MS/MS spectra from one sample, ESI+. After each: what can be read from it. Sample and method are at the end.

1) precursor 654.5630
Major (40-100%):
355.286 [C21H39O4+]; 381.300 [C23H41O4+]; 636.625; 654.568 [C39H76NO6+ precursor]
Moderate (10-40%):
184.076 [C12H10NO+]; 282.281 [C18H36NO+]; 300.298; 383.317 [C23H43O4+]; 409.332 [C25H45O4+]; 437.358; 521.467; 549.486 [C35H65O4+]; 618.619
Minor (0-10%):
264.280; 437.377; 465.399; 577.519 [C37H69O4+ (C2H7NO2 lost)]; 618.599; 619.557; 619.574; 636.667; 637.537 [C39H73O6+ (NH3 lost)]
Interpretation: Ion formula probably C39H76NO6+. (p = 0.83). Observed at 8.4 min.

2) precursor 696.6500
Major (40-100%):
581.539; 696.648 [C43H86NO5+ precursor]
Moderate (10-40%):
100.112 [C6H14N+]; 369.352 [C27H45+]
Minor (0-10%):
59.061; 161.130; 175.150; 293.213 [C18H29O3+]; 363.302; 579.527; 579.548 [C41H71O+]; 623.628; 661.571; 679.460; 679.519; 679.562
Interpretation: Ion formula probably C43H86NO5+. (p = 0.77). Observed at 8.4 min.

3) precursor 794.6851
Major (40-100%):
794.685 [C48H92NO7+ precursor]
Moderate (10-40%):
264.268 [C18H34N+]
Minor (0-10%):
184.074 [C9H12O4+•]; 252.273; 282.272; 368.388 [C24H50NO+]; 503.406; 577.516; 602.622 [C41H80NO+]; 614.624 [C42H80NO+]; 616.647; 632.640; 759.664; 792.144
Interpretation: Likely the lipid HexCer 42:1;O2 (C48H93NO8, [M+H-H2O]+). This scan alone may not settle the call. (p = 0.77). Observed at 8.4 min.

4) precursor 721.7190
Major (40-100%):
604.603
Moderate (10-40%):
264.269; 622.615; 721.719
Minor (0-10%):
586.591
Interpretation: Candidate ion formulas, none certain: C46H93N2O3+, score 0.31. Observed at 8.4 min.

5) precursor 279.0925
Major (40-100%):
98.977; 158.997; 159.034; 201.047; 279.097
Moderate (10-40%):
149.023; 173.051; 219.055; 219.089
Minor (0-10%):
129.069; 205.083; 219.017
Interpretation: Likely metal adduct ion. (p = 0.56). Observed at 8.4 min.

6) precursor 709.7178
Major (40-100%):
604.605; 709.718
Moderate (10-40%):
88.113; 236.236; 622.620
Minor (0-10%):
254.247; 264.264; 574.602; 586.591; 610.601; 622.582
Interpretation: Low-mass fragments fit 88.113 C5H14N+. Candidate ion formulas, none certain: C45H93N2O3+, score 0.09. Observed at 8.5 min.

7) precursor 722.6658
Major (40-100%):
369.352 [C27H45+]
Moderate (10-40%):
605.607; 623.614 [C44H79O+ (CH9NO4 lost)]; 687.571
Minor (0-10%):
236.236 [C16H30N+]; 301.216 [C20H29O2+]; 319.227 [C20H31O3+]; 604.601 [C40H78NO2+]
Interpretation: Ion formula probably C45H88NO5+. (p = 0.57). Observed at 8.5 min.

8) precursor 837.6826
Major (40-100%):
837.682 [C47H95N2NaO6P+ precursor]
Moderate (10-40%):
654.615; 778.609 [C44H86NNaO6P+ (C3H9N lost)]
Interpretation: Likely the lipid SM 42:1;O2 (C47H95N2O6P, [M+Na]+). (p = 0.86). Observed at 8.5 min.

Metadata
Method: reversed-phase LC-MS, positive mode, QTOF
Run type: pooled QC
Dataset: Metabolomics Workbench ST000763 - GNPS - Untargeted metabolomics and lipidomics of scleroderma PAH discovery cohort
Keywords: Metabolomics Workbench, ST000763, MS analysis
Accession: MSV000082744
